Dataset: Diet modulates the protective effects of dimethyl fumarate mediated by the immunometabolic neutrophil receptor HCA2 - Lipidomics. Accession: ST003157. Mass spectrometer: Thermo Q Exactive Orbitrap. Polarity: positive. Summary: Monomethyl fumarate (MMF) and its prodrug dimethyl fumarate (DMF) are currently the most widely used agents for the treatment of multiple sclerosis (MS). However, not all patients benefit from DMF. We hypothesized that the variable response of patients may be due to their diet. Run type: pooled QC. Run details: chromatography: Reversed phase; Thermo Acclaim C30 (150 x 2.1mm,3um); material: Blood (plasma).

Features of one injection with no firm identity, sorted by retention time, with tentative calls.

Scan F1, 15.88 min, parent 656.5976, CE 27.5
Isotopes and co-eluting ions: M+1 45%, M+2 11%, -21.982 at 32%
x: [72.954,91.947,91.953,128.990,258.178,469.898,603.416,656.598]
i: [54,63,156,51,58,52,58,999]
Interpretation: Likely inorganic or metal-containing ion.

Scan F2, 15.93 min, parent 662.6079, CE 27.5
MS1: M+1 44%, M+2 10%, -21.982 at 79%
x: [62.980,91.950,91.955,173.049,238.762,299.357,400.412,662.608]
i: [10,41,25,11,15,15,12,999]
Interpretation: Composition C40H81NNaO4+; not identified further. Another ion of the same compound would help confirm this.

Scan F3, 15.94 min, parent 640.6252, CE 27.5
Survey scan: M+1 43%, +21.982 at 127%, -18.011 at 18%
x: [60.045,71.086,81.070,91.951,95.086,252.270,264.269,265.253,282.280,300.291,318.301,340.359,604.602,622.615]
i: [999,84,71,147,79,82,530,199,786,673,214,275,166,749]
assignment: ["C2H6NO+","C5H11+","C6H9+",null,"C7H11+","C17H34N+","C18H34N+","C18H33O+","C18H36NO+","C18H38NO2+","C18H40NO3+","C22H46NO+","C40H78NO2+","C40H80NO3+"]
Interpretation: A weak lead: Cer 40:0;O3, C40H81NO4, [M+H]+.

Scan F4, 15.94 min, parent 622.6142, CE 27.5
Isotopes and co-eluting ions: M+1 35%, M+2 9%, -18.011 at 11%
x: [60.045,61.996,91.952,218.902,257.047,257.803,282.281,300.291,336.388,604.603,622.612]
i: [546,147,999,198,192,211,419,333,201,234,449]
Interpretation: Ion formula probably C40H80NO3+.

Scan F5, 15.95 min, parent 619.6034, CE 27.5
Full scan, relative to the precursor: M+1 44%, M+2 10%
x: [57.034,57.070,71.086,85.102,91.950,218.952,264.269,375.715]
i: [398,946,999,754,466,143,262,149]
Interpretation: Candidate ion formulas, none certain: C41H79O3+, score 0.57. If right, neutral C41H78O3, [M+H]+. Assuming C41H79O3+: fragment formulas: 85.102 C6H13+, 71.086 C5H11+, 57.070 C4H9+, 57.034 C3H5O+.

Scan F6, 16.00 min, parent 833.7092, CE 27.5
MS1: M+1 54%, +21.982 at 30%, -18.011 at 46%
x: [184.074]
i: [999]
assignment: ["C5H15NO4P+"]
Interpretation: C47H98N2O7P+; most likely C47H97N2O7P as [M+H]+. No structure assigned.

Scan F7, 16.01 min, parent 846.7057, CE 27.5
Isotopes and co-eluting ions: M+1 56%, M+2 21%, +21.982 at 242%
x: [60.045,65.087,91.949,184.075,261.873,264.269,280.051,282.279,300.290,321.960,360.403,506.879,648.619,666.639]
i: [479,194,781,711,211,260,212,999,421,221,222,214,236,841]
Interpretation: Likely siloxane background ion. A better scan would help confirm this.

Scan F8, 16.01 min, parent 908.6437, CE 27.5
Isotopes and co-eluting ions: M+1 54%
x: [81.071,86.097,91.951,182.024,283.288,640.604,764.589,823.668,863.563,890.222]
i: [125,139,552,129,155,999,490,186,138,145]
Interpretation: By mass alone: 86.097 C5H12N+, 81.071 C6H9+.

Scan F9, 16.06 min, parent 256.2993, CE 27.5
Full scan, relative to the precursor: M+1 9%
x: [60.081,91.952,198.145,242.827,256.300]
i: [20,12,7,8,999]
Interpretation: Composition C17H38N+; not identified further.

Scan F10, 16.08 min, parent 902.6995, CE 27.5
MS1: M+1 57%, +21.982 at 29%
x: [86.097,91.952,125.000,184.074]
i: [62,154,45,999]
assignment: ["C5H12N+",null,"C2H6O4P+","C5H15NO4P+"]
Interpretation: C54H97NO7P+; most likely C54H96NO7P as [M+H]+. No structure assigned.

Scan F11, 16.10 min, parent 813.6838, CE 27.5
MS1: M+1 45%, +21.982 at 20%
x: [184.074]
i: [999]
assignment: ["C5H15NO4P+"]
Interpretation: Likely the lipid SM 42:2;O2 (C47H93N2O6P, [M+H]+).

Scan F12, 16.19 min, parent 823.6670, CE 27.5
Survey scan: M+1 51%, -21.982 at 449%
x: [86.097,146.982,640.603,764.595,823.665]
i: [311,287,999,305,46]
assignment: ["C5H12N+","C2H5NaO4P+",null,"C43H84NNaO6P+","precursor"]
Interpretation: C46H93N2NaO6P+; most likely C46H93N2O6P as [M+Na]+. No structure assigned. Class: Sphingolipids.

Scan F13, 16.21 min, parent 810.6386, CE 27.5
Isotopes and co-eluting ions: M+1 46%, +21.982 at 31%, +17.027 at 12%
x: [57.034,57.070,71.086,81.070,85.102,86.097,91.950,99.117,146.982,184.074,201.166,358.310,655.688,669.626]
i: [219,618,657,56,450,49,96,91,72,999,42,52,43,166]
assignment: ["C3H5O+","C4H9+","C5H11+","C6H9+","C6H13+","C5H12N+",null,"C7H15+",null,"C5H15NO4P+","C15H21+",null,null,null]
Interpretation: Ion formula probably C47H89NO7P+.

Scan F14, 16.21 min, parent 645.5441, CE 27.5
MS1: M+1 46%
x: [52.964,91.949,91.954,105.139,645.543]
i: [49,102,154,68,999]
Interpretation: Likely inorganic or metal-containing ion.

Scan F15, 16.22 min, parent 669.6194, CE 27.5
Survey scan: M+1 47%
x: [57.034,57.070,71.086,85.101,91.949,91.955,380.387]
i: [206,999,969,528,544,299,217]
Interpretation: By mass alone: 85.101 C6H13+, 71.086 C5H11+, 57.070 C4H9+, 57.034 C3H5O+.

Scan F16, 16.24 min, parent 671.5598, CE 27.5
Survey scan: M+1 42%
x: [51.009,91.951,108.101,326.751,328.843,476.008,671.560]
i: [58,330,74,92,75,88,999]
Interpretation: Ion formula probably C41H76NaO5+. Another ion of the same compound would help confirm this.

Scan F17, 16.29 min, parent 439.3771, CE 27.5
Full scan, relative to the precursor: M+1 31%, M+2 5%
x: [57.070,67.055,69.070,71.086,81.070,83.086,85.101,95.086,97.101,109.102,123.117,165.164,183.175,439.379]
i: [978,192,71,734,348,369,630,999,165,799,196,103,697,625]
assignment: ["C4H9+","C5H7+","C5H9+","C5H11+","C6H9+","C6H11+","C6H13+","C7H11+","C7H13+","C8H13+","C9H15+","C12H21+","C12H23O+","precursor"]
Interpretation: Composition C27H51O4+; not identified further. Class: Glycerolipids.

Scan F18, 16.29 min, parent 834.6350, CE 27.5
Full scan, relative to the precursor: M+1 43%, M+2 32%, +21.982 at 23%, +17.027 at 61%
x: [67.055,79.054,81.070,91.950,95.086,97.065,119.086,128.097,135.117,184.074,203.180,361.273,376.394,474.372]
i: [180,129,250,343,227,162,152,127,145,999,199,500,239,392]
assignment: ["C5H7+","C6H7+","C6H9+",null,"C7H11+","C6H9O+","C9H11+",null,"C10H15+","C5H15NO4P+","C15H23+","C23H37O3+","C26H50N+","C26H53NO4P+"]
Interpretation: Ion formula probably C49H89NO7P+.

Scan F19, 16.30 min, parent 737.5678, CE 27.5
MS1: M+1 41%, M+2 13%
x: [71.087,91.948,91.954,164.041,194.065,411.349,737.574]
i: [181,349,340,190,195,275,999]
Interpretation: Composition C45H78NaO6+; not identified further. Another ion of the same compound would help confirm this.

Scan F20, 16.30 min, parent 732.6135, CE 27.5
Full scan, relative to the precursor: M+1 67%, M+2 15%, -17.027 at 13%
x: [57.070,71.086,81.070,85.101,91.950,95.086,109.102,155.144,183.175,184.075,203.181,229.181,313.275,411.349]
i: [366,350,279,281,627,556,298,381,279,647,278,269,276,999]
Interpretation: By mass alone: 109.102 C8H13+, 95.086 C7H11+, 85.101 C6H13+, 81.070 C6H9+, 71.086 C5H11+, 57.070 C4H9+.

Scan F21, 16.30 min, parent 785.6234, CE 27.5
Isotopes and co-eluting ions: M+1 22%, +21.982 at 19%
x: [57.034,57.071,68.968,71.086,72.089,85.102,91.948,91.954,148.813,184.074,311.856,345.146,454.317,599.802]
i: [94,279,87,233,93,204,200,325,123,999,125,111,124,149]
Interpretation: By mass alone: 85.102 C6H13+, 71.086 C5H11+, 57.071 C4H9+, 57.034 C3H5O+.

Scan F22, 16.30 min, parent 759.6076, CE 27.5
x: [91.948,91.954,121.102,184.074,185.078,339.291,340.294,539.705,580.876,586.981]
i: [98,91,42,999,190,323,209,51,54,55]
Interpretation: Ion formula probably C43H85NO7P+. The spectrum may be mixed.

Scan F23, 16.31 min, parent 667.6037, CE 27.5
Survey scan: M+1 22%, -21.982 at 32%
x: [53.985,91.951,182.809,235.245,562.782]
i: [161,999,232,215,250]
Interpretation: Likely inorganic or metal-containing ion.

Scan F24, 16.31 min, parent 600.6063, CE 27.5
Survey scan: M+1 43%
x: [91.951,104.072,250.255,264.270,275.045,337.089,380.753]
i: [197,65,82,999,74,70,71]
assignment: [null,null,"C17H32N+","C18H34N+",null,null,null]
Interpretation: Ion formula probably C41H78NO+. Another ion of the same compound would help confirm this.

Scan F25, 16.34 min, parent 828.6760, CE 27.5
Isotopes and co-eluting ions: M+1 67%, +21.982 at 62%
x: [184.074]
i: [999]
assignment: ["C5H15NO4P+"]
Interpretation: C48H95NO7P+; most likely C48H94NO7P as [M+H]+. No structure assigned.

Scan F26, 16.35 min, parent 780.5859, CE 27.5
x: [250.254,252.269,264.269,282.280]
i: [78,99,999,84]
assignment: ["C17H32N+","C17H34N+","C18H34N+","C18H36NO+"]
Interpretation: Ion formula probably C43H84NNaO7P+. The spectrum may be mixed.

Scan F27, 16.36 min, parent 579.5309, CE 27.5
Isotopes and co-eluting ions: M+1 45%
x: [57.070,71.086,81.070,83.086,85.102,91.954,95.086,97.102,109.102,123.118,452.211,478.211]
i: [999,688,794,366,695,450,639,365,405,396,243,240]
assignment: ["C4H9+","C5H11+","C6H9+","C6H11+","C6H13+",null,"C7H11+","C7H13+","C8H13+","C9H15+",null,null]
Interpretation: C37H71O4+; most likely C37H72O5 as [M+H-H2O]+. No structure assigned. Class: Glycerolipids.

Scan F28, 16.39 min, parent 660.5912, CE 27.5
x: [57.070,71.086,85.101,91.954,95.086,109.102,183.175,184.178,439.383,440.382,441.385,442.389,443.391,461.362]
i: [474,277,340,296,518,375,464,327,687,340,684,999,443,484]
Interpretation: By mass alone: 109.102 C8H13+, 95.086 C7H11+, 85.101 C6H13+, 71.086 C5H11+, 57.070 C4H9+.

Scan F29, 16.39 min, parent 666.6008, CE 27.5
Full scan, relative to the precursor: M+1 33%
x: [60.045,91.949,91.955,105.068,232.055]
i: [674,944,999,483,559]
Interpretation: Ion formula probably C41H80NO5+. A better scan would help confirm this. Some main peaks are unassigned, so the spectrum may be mixed.
